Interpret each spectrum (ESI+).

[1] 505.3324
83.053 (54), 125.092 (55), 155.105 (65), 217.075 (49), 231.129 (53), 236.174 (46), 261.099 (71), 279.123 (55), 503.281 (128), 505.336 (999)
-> Composition C24H50NaO9+; not identified further. Another ion of the same compound would help confirm this. Retention 4.4 min.

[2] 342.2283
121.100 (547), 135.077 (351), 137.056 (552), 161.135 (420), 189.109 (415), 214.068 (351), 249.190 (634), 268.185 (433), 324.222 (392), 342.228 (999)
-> Tentative composition C18H32NO5+. A better scan would help confirm this. Some main peaks are unassigned, so the spectrum may be mixed. Retention 4.4 min.

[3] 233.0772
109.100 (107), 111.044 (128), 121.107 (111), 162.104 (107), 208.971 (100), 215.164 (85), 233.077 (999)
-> Tentative composition C11H14NaO4+. A better scan would help confirm this. Retention 4.5 min.
Peaks:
- 109.100 C8H13+
- 111.044 C6H7O2+
- 233.077 C11H14NaO4+ (precursor)
Chance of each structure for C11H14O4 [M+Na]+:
- 3,4-Diethoxybenzoic acid, CCOc1ccc(C(=O)O)cc1OCC (0.07)
- 2-hydroxy-4-methoxy-6-propylbenzoic acid, CCCc1cc(OC)cc(O)c1C(=O)O (0.03)
- not listed (0.90)

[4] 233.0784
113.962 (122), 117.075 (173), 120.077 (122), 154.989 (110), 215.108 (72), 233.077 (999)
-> Tentative composition C11H14NaO4+. A better scan would help confirm this. Retention 4.5 min.

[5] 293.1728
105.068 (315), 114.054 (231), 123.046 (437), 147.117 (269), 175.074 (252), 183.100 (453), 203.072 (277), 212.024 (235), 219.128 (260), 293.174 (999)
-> Tentative composition C17H25O4+. A better scan would help confirm this. Retention 4.5 min.

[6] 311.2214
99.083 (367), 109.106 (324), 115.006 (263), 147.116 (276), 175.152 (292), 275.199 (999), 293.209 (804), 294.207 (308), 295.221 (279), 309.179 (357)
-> Ion C18H31O4+, likely [M+H]+ of C18H30O4; structure open. Some main peaks are unassigned, so the spectrum may be mixed. Retention 4.6 min.

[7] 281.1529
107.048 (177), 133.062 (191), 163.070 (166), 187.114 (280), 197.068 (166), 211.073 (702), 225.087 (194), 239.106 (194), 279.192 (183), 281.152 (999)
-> Tentative composition C19H21O2+. Some main peaks are unassigned, so the spectrum may be mixed. Retention 4.6 min.

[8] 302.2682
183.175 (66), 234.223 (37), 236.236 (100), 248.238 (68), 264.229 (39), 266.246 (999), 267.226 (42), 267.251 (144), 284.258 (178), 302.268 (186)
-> Tentatively the lipid SPB 17:1;O3 (C17H35NO3, [M+H]+). Retention 4.6 min.
Peaks:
- 183.175 C12H23O+
- 236.236 C16H30N+ loss of CH6O3
- 248.238 C17H30N+ loss of 3 H2O
- 266.246 C17H32NO+ loss of 2 H2O
- 284.258 C17H34NO2+ loss of H2O
- 302.268 C17H36NO3+ (precursor)

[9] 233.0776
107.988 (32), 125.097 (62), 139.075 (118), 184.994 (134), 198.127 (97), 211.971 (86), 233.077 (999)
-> Tentative composition C11H14NaO4+. A better scan would help confirm this. Retention 4.6 min.

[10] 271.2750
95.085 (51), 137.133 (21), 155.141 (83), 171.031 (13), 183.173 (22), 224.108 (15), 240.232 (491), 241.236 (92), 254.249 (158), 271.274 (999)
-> Ion C16H35N2O+, likely [M+H]+ of C16H34N2O; structure open. Retention 4.7 min.
Peaks:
- 95.085 C7H11+
- 137.133 C10H17+
- 183.173 C12H23O+ loss of C4H12N2
- 240.232 C15H30NO+ loss of CH5N
- 254.249 C16H32NO+ loss of NH3
- 271.274 C16H35N2O+ (precursor)
Chance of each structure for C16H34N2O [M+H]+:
- N-[3-(methylamino)propyl]dodecanamide, CCCCCCCCCCCC(=O)NCCCNC (0.30)
- N-(3-aminopropyl)-N-methyldodecanamide, CCCCCCCCCCCC(=O)N(C)CCCN (0.07)
- not listed (0.63)

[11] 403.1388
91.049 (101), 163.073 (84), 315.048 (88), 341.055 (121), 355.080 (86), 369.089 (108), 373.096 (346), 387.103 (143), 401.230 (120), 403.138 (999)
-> Composition C21H23O8+; not identified further. A better scan would help confirm this. Retention 4.7 min.

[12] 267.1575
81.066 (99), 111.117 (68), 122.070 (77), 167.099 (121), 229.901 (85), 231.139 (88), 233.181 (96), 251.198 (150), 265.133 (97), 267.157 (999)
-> Tentative composition C15H23O4+. A better scan would help confirm this. Retention 4.7 min.

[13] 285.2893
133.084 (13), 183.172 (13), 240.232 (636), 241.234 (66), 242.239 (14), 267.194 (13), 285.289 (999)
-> Ion C17H37N2O+, likely [M+H]+ of C17H36N2O; structure open. A better scan would help confirm this. Retention 4.7 min.
Peaks:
- 240.232 C15H30NO+ loss of C2H7N
- 285.289 C17H37N2O+ (precursor)
Chance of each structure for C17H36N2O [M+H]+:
- N-[3-(Dimethylamino)propyl]dodecanamide, CCCCCCCCCCCC(=O)NCCCN(C)C (0.09)
- N-[2-(dimethylamino)ethyl]tridecanamide, CCCCCCCCCCCCC(=O)NCCN(C)C (0.04)
- N-[3-(ethylamino)propyl]dodecanamide, CCCCCCCCCCCC(=O)NCCCNCC (0.03)
- not listed (0.84)

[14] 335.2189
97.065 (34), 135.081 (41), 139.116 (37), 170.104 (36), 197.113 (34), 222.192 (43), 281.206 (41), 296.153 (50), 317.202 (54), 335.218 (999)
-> By mass alone: 135.081 C9H11O+. No confident formula. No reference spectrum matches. Retention 4.7 min.

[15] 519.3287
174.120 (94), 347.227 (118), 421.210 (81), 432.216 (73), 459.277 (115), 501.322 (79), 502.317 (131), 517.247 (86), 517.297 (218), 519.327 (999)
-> Tentative composition C28H48NaO7+. A better scan would help confirm this. Retention 4.8 min.

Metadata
Species: Homo sapiens
MS platform: maXis
Preparation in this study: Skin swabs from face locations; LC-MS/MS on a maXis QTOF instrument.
Time: end of washout, week 4
Material: facial skin swab
Treatment: no cleanser (washout, water only)
Project: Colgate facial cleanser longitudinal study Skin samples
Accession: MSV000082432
